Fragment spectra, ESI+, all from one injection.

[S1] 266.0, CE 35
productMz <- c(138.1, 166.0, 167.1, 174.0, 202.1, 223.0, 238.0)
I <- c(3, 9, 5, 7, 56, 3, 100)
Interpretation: Likely inorganic or metal-containing ion. A better scan would help confirm this. Estimated probability 0.78. Elutes at 0.2 min.

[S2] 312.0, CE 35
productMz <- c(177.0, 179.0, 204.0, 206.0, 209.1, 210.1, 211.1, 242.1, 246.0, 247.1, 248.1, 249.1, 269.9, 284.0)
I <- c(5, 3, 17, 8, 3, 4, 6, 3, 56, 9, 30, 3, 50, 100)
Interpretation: Likely inorganic or metal-containing ion. A better scan would help confirm this. Estimated probability 0.78. Elutes at 0.3 min.

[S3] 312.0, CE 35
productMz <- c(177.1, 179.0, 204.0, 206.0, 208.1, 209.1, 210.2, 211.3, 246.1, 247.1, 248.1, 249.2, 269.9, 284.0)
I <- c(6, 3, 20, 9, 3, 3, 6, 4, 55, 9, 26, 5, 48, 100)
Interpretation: Likely inorganic or metal-containing ion. A better scan would help confirm this. Estimated probability 0.78. Elutes at 0.7 min.

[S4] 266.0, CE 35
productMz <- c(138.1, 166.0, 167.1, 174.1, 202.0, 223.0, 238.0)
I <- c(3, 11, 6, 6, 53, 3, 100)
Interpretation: Likely inorganic or metal-containing ion. A better scan would help confirm this. Estimated probability 0.78. Elutes at 0.8 min.

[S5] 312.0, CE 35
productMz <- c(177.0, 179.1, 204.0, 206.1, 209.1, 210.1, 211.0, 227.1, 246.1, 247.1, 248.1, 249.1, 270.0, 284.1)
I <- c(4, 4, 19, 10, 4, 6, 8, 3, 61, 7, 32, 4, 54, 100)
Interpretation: Likely inorganic or metal-containing ion. A better scan would help confirm this. Estimated probability 0.78. Elutes at 1.1 min.

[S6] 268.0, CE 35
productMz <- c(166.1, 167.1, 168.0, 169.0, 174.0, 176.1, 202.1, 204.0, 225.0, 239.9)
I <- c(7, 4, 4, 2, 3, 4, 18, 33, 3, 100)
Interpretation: Likely inorganic or metal-containing ion. A better scan would help confirm this. Estimated probability 0.78. Elutes at 1.2 min.

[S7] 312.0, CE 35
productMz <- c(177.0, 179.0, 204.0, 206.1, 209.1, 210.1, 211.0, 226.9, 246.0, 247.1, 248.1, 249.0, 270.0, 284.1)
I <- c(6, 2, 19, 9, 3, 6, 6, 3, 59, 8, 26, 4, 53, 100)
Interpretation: Likely inorganic or metal-containing ion. A better scan would help confirm this. Estimated probability 0.78. Elutes at 1.6 min.

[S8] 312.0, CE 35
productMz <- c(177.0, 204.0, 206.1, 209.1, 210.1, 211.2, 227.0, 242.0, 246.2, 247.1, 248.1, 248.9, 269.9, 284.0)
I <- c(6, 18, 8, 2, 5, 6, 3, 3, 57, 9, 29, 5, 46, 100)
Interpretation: Likely inorganic or metal-containing ion. A better scan would help confirm this. Estimated probability 0.78. Elutes at 2.0 min.

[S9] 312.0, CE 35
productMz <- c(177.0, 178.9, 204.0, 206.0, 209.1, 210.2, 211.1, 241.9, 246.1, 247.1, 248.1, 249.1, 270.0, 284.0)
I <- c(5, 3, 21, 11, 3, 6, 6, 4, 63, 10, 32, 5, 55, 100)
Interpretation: Likely inorganic or metal-containing ion. A better scan would help confirm this. Estimated probability 0.78. Elutes at 2.6 min.

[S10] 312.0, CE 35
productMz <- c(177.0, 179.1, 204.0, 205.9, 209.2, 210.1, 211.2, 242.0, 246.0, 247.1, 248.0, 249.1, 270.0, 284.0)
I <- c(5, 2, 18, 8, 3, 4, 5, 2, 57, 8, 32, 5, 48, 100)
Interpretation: Likely inorganic or metal-containing ion. A better scan would help confirm this. Estimated probability 0.78. Elutes at 3.3 min.

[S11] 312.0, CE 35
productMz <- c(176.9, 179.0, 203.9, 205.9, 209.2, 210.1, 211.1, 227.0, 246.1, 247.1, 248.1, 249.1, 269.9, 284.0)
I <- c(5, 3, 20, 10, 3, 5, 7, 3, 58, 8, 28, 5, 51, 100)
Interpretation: Likely inorganic or metal-containing ion. A better scan would help confirm this. Estimated probability 0.78. Elutes at 4.0 min.

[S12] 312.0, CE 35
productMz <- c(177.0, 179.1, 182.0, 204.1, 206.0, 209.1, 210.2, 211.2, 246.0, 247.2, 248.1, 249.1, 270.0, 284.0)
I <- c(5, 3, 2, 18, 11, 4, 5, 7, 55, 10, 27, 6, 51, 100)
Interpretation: Likely inorganic or metal-containing ion. A better scan would help confirm this. Estimated probability 0.78. Elutes at 4.7 min.

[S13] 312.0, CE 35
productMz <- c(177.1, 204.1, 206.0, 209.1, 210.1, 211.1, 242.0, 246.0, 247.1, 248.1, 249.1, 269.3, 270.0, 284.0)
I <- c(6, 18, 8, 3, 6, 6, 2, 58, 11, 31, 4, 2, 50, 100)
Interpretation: Likely inorganic or metal-containing ion. A better scan would help confirm this. Estimated probability 0.78. Elutes at 5.3 min.

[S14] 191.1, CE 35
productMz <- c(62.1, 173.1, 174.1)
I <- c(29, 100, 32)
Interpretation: Best ion formula, uncertain: C7H15N2O4+. A better scan would help confirm this. Estimated probability 0.83. Elutes at 6.4 min.

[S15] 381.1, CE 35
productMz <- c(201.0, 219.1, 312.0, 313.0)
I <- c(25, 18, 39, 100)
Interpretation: Likely inorganic or metal-containing ion. A better scan would help confirm this. Estimated probability 0.78. Elutes at 6.4 min.

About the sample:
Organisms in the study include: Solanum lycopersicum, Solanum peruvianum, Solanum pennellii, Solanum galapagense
Acquired on: LTQ-FT (Thermo Fisher Scientific)
Sample: cultivar: LA3858; tissue: fruit; organism: Solanum peruvianum
Project: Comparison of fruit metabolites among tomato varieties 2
